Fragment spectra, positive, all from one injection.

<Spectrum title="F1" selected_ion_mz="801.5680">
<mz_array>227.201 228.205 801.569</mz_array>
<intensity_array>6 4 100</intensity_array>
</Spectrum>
[M+Na]+ of C42H82O12; a weak lead is CCCCCCCCCCCC(=O)OCCOCCOCCOCCOCCOCCOCCOCCOCCOC(=O)CCCCCCCCCCC or something close to it. This ion alone may not settle the call. Retention 730 s.
Peak assignments: m/z 227.201 C14H27O2+; m/z 801.569 C42H82NaO12+ (precursor)

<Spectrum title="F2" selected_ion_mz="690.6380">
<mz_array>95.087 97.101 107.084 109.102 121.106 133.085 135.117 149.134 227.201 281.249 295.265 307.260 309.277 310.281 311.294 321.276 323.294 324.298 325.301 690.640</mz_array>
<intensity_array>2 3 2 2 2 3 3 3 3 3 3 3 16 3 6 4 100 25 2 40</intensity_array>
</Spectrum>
Ion formula probably C44H84NO4+. Retention 737 s.
Structure candidates for C44H84NO4 [M]+, most likely first: dimethyl-bis(2-octadec-9-enoyloxypropyl)azanium, CCCCCCCCC=CCCCCCCCC(=O)OC(C)C[N+](C)(C)CC(C)OC(=O)CCCCCCCC=CCCCCCCCC (0.15); dimethyl-bis[3-[(Z)-octadec-9-enoyl]oxypropyl]azanium, CCCCCCCCC=CCCCCCCCC(=O)OCCC[N+](C)(C)CCCOC(=O)CCCCCCCC=CCCCCCCCC (0.14); something else (0.71)
Peak assignments: m/z 309.277 C20H37O2+; m/z 311.294 C20H39O2+; m/z 321.276 C21H37O2+; m/z 323.294 C21H39O2+; m/z 690.640 C44H84NO4+ (precursor)

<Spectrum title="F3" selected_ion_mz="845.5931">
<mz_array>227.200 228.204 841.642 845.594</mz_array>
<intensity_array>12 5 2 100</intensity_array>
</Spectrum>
[M+Na]+ of C44H86O13; a weak lead is CCCCCCCCCCCC(=O)OCCOCCOCCOCCOCCOCCOCCOCCOCCOCCOC(=O)CCCCCCCCCCC or something close to it. This ion alone may not settle the call. Retention 726 s.
Peak assignments: m/z 227.200 C14H27O2+; m/z 845.594 C44H86NaO13+ (precursor)

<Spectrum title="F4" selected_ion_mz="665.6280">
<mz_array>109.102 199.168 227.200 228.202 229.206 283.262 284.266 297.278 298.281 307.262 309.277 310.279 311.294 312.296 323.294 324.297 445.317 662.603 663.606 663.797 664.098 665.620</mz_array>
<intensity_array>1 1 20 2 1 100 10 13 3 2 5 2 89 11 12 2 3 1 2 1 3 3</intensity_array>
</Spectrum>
C42H82NO4+; most likely C42H82NO4 as [M]+. No structure assigned. What was isolated is the M+1 isotope of that ion. Retention 739 s.

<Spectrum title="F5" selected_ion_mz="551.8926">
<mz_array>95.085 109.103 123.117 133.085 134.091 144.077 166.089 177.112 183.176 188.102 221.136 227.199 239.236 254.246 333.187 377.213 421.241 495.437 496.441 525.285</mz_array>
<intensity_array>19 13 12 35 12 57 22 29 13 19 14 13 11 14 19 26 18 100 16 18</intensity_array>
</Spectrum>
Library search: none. No confident formula. By mass alone: 123.117 C9H15+, 109.103 C8H13+. Retention 673 s.

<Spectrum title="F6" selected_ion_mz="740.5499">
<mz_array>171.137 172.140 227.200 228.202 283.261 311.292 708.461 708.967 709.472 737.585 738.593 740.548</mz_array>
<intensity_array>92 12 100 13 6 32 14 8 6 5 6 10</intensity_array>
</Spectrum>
[M+NH4]+ of C38H74O12; a weak lead is CCCCCCCCCCCC(=O)OCCOCCOCCOCCOCCOCCOCCOCCOCCOC(=O)CCCCCCC or something close to it. Retention 660 s.
Structure candidates for C38H74O12 [M+NH4]+, most likely first: CCCCCCCCCCCC(=O)OCCOCCOCCOCCOCCOCCOCCOCCOCCOC(=O)CCCCCCC (0.51); CCCCCCCCCCCC(=O)OCCOCCOCCOCCOCCOCCOCCOCCOCCOC(=O)C(CC)CCCC (0.04); something else (0.45)
Peak assignments: m/z 171.137 C10H19O2+; m/z 227.200 C14H27O2+; m/z 283.261 C18H35O2+; m/z 311.292 C20H39O2+; m/z 740.548 C38H78NO12+ (precursor)

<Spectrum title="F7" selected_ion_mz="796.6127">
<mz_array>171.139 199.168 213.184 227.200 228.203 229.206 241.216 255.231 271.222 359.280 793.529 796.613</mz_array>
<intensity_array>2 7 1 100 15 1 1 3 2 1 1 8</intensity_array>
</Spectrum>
[M+NH4]+ of C42H82O12; a weak lead is CCCCCCCCCCCC(=O)OCCOCCOCCOCCOCCOCCOCCOCCOCCOC(=O)CCCCCCCCCCC or something close to it. This scan alone may not settle the call. Retention 729 s.
Structure candidates for C42H82O12 [M+NH4]+, most likely first: CCCCCCCCCCCC(=O)OCCOCCOCCOCCOCCOCCOCCOCCOCCOC(=O)CCCCCCCCCCC (0.53); CCCCCCCCCCCCCC(=O)OCCOCCOCCOCCOCCOCCOCCOCCOCCOC(=O)CCCCCCCCC (in silico) (0.03); something else (0.44)
Peak assignments: m/z 199.168 C12H23O2+; m/z 227.200 C14H27O2+; m/z 796.613 C42H86NO12+ (precursor)

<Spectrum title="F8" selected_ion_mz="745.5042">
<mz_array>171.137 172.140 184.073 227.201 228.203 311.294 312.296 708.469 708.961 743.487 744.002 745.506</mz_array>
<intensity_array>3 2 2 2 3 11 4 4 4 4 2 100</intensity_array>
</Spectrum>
C38H74NaO12+; most likely C38H74O12 as [M+Na]+. No structure assigned. This ion alone may not settle the call. Retention 660 s.
Peak assignments: m/z 171.137 C10H19O2+; m/z 227.201 C14H27O2+; m/z 311.294 C20H39O2+; m/z 745.506 C38H74NaO12+ (precursor)

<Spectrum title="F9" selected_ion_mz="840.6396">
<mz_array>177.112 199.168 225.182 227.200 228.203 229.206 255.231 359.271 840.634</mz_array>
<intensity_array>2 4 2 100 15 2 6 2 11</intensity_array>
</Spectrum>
[M+NH4]+ of C44H86O13; a weak lead is CCCCCCCCCCCC(=O)OCCOCCOCCOCCOCCOCCOCCOCCOCCOCCOC(=O)CCCCCCCCCCC or something close to it. Retention 726 s.
Structure candidates for C44H86O13 [M+NH4]+, most likely first: CCCCCCCCCCCC(=O)OCCOCCOCCOCCOCCOCCOCCOCCOCCOCCOC(=O)CCCCCCCCCCC (0.39); CCCCCCCCCCCCCC(=O)OCCOCCOCCOCCOCCOCCOCCOCCOCCOCCOC(=O)CCCCCCCCC (in silico) (0.07); something else (0.54)
Peak assignments: m/z 227.200 C14H27O2+; m/z 255.231 C16H31O2+; m/z 840.634 C44H90NO13+ (precursor)

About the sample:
Source given for the study: Homo sapiens
Instrument: maXis
Material: child mattress dust
Health: no asthma
Data set: Mattress Dust
MassIVE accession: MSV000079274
